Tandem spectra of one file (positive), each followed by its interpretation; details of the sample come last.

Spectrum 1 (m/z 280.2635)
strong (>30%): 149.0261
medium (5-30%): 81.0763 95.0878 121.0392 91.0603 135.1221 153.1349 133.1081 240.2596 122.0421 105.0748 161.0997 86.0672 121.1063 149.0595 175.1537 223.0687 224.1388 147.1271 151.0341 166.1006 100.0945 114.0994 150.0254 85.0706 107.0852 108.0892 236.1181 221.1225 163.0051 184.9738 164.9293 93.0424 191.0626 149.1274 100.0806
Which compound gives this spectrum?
Ion formula probably C18H34NO+. Some main peaks are unassigned, so the spectrum may be mixed. Eluted at 479 s.

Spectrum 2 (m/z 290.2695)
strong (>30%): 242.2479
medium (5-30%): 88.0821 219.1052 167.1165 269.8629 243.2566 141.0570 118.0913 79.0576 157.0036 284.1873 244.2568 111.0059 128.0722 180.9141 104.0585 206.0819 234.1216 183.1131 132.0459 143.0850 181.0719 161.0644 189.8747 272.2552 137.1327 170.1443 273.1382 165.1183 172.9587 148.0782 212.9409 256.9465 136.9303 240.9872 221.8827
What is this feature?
Ion formula probably C16H36NO3+. Some main peaks are unassigned, so the spectrum may be mixed. Eluted at 342 s.

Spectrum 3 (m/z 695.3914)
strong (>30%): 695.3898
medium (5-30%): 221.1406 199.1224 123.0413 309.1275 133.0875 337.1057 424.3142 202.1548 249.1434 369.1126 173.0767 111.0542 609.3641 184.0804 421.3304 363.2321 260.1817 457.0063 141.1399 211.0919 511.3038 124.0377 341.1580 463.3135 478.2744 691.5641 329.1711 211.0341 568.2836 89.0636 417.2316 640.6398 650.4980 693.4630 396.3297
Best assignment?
Ion formula probably C39H60KO8+. Another ion of the same compound would help confirm this. Eluted at 517 s.

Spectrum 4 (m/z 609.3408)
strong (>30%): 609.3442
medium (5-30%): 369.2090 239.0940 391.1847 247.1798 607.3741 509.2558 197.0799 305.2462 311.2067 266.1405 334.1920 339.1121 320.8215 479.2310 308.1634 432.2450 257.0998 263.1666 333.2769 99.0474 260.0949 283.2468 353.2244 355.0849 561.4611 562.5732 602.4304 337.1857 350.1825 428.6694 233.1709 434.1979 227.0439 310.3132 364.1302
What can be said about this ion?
Ion formula probably C34H50NaO8+. Another ion of the same compound would help confirm this. Eluted at 505 s.

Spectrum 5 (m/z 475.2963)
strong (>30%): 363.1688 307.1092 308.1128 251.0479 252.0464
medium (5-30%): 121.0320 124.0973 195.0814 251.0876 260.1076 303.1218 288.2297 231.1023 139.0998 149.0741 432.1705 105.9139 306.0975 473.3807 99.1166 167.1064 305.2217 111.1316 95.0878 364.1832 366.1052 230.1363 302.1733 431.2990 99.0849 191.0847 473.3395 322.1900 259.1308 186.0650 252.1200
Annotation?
Ion formula probably C28H44O4P+. Eluted at 522 s.

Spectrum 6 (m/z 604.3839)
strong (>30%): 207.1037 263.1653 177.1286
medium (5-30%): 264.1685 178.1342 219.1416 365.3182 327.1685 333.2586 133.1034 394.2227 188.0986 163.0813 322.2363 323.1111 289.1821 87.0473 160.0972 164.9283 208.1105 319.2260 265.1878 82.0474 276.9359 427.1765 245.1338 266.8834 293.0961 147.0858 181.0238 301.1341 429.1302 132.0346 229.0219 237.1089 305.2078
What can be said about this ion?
Ion formula probably C34H54NO8+. Class: Benzene and substituted derivatives. (p = 0.89). Eluted at 475 s.
Peak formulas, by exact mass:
- 394.2227 C21H32NO6+
- 365.3182 C27H41+
- 333.2586 C25H33+
- 327.1685 C16H25NO6+•
- 323.1111 C16H19O7+
- 322.2363 C19H32NO3+
- 319.2260 C20H31O3+
- 293.0961 C22H13O+
- 289.1821 C21H23N+•
- 263.1653 C16H23O3+
- 245.1338 C19H17+
- 229.0219 C8H7NO7+•
- 208.1105 C12H16O3+•
- 207.1037 C15H13N+•
- 160.0972 C7H14NO3+

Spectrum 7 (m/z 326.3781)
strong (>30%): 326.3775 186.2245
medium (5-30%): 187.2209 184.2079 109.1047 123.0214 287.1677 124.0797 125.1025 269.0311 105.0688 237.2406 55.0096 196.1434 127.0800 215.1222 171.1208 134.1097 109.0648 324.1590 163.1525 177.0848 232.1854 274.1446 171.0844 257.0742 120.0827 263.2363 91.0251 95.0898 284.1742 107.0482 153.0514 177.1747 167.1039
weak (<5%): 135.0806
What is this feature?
Ion formula probably C22H48N+. Some main peaks are unassigned, so the spectrum may be mixed. Eluted at 472 s.

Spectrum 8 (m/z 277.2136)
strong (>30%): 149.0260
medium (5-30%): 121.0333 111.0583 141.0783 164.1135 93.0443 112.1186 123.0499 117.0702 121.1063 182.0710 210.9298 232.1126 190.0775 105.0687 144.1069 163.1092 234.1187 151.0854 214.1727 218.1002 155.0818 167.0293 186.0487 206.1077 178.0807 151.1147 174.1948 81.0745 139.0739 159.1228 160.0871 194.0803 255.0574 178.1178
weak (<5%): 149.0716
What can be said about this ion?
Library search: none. No confident formula. Eluted at 461 s.

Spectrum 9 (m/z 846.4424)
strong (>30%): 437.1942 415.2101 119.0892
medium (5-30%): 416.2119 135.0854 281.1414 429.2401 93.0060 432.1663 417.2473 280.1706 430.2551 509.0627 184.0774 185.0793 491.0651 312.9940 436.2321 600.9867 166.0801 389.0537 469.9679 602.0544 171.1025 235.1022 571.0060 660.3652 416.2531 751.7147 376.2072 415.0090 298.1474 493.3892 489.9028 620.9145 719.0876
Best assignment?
Ion formula probably C48H64NO12+. Another ion of the same compound would help confirm this. (p = 0.74). Eluted at 373 s.
Peak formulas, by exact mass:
- 493.3892 C30H53O5+
- 437.1942 C26H29O6+
- 436.2321 C23H34NO7+
- 432.1663 C22H26NO8+
- 430.2551 C32H32N+
- 429.2401 C29H33O3+
- 417.2473 C21H37O8+
- 415.2101 C24H31O6+
- 376.2072 C28H26N+
- 280.1706 C19H22NO+
- 171.1025 C9H15O3+

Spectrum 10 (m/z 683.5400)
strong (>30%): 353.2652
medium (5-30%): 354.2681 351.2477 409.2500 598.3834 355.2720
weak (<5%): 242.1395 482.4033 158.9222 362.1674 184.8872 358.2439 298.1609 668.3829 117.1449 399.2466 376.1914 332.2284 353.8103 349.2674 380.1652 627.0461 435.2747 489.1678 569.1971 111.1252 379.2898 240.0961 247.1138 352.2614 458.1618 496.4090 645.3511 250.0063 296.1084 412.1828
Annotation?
Ion formula probably C38H76NaO8+. This scan alone may not settle the call. (p = 0.89). Eluted at 512 s.
Peak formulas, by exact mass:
- 353.2652 C19H38NaO4+

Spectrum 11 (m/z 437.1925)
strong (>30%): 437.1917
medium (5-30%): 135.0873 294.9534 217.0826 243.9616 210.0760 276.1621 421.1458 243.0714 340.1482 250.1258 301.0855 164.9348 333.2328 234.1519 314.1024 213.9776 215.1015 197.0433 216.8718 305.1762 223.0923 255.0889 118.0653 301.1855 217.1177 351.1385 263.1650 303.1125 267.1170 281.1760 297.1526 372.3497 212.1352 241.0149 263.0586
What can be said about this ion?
Ion formula probably C24H30NaO6+. Another ion of the same compound would help confirm this. Eluted at 367 s.

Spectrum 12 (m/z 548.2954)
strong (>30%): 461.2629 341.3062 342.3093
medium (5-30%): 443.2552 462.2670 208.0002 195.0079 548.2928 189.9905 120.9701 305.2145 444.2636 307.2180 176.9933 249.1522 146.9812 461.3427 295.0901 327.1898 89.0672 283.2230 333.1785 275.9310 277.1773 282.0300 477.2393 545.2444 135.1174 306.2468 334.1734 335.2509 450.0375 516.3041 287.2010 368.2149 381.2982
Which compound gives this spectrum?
A weak lead: LPS 18:0, C24H48NO9P, [M+Na]+. (p = 0.56). Eluted at 443 s.
Peak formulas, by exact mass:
- 548.2928 C24H48NNaO9P+ (precursor)
- 461.2629 C21H43NaO7P+ loss of C3H5NO2
- 341.3062 C21H41O3+
- 334.1734 C13H30NNaO5P+
- 287.2010 C19H27O2+
- 283.2230 C15H32NaO3+
- 277.1773 C15H26NaO3+
- 189.9905 C5H5NO5P+
- 176.9933 C3H7NaO5P+
- 146.9812 C2H5NaO4P+
- 135.1174 C10H15+

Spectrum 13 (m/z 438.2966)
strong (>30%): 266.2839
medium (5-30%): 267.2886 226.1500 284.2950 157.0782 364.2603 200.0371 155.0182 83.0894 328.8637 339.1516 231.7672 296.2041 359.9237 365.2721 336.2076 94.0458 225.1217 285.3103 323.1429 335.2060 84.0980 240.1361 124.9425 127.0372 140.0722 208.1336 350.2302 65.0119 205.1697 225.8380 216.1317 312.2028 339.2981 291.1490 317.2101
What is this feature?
A weak lead: LPE O-16:1, C21H44NO6P, [M+H]+. (p = 0.58). Eluted at 419 s.
Peak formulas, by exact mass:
- 364.2603 C18H39NO4P+ loss of C3H6O2
- 284.2950 C18H38NO+
- 266.2839 C18H36N+
- 240.1361 C9H23NO4P+
- 208.1336 C12H18NO2+

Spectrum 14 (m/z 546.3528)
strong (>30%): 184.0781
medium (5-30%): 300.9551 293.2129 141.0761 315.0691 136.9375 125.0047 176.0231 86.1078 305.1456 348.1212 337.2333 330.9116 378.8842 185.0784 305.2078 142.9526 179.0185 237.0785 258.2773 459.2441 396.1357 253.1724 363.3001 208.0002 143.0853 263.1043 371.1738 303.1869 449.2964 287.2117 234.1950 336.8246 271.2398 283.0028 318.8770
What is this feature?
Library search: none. No confident formula. By mass alone: 143.0853 C11H11+, 141.0761 C5H9N4O+. Eluted at 407 s.

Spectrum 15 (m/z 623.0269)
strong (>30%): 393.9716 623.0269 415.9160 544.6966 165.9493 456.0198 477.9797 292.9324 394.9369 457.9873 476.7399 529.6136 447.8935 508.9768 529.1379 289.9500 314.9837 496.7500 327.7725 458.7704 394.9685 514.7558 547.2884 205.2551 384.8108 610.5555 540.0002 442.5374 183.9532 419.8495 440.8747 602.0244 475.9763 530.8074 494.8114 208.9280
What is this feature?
Reads as inorganic or metal-containing ion. (p = 0.65). Eluted at 72 s.

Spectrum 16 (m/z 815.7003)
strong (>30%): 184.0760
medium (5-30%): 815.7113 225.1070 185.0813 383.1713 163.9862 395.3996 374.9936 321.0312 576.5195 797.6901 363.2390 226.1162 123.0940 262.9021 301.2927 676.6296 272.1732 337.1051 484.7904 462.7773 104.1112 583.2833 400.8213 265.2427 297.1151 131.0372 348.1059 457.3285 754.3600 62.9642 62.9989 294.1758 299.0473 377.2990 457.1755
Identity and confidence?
Probably SM 42:1;O2, C47H95N2O6P, as [M+H]+. (p = 0.75). Eluted at 501 s.
Peak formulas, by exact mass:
- 797.6901 C47H94N2O5P+ loss of H2O
- 395.3996 C25H51N2O+
- 363.2390 C17H36N2O4P+
- 184.0760 C12H10NO+

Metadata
Source: Mus musculus
MS platform: maXis
Study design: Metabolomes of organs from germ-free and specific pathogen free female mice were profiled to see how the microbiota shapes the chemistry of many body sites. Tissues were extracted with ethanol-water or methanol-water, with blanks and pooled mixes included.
Sample: health: healthy; method: extraction ethanol-water (9:1); C18 positive ESI; genotype: germ free; sex: female; extract: ethanol-water (9:1)
Data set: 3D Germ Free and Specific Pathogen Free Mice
Tags: mouse
